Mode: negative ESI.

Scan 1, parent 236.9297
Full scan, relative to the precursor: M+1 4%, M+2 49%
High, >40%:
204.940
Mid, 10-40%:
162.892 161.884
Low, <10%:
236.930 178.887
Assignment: Likely inorganic or metal-containing ion. Confidence 0.80. Observed at 38.4 min. Energy setting: 21.5.

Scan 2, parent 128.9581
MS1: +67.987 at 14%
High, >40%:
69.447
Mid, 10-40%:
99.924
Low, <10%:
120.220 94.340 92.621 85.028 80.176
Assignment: Likely inorganic or metal-containing ion. A better scan would help confirm this. Confidence 0.78. Observed at 38.4 min. Energy setting: 21.5.

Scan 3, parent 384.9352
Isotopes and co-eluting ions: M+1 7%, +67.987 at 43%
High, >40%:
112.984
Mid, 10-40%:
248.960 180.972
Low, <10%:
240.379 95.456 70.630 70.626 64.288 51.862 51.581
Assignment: Probably not a sample metabolite as such: salt cluster ion, C6O6F9Na2-. Confidence 0.96. Observed at 38.4 min. Energy setting: 21.5.

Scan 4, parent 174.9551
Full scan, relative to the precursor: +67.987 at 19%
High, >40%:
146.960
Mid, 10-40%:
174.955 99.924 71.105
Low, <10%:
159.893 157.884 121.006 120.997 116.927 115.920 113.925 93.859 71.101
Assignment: Likely inorganic or metal-containing ion. A better scan would help confirm this. Confidence 0.78. Observed at 38.4 min. Energy setting: 21.5.

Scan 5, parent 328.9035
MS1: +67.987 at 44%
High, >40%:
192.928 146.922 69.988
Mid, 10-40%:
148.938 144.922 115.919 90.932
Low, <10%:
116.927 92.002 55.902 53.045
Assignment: Likely inorganic or metal-containing ion. Confidence 0.80. Observed at 38.4 min. Energy setting: 21.5.

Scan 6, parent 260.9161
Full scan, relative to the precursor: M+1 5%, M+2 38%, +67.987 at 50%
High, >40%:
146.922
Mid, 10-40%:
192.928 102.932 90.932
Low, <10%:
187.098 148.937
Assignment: Likely inorganic or metal-containing ion. Confidence 0.80. Observed at 38.4 min. Energy setting: 21.5.

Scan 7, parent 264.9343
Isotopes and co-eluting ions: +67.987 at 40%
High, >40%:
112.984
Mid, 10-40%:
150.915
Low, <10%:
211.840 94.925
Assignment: Probably not a sample metabolite as such: salt cluster ion, C4H4O8Na2K-. A better scan would help confirm this. Confidence 0.94. Observed at 38.4 min. Energy setting: 21.5.

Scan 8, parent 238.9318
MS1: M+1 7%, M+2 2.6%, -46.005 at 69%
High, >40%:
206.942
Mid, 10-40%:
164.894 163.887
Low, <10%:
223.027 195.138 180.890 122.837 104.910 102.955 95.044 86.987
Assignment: Likely inorganic or metal-containing ion. Confidence 0.80. Observed at 38.4 min. Energy setting: 21.5.

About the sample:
Organism or sample type: Solanum lycopersicum
Mass spectrometer: Thermo Q Exactive Plus Orbitrap
Preparation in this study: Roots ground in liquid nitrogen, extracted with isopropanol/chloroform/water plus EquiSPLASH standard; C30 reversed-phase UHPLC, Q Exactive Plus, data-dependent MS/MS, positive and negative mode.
Method: C30 reversed phase, negative mode
Treatment: hypoxia (48 h waterlogging)
Extract: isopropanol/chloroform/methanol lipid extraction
Material: roots
Strain: Moneymaker
Data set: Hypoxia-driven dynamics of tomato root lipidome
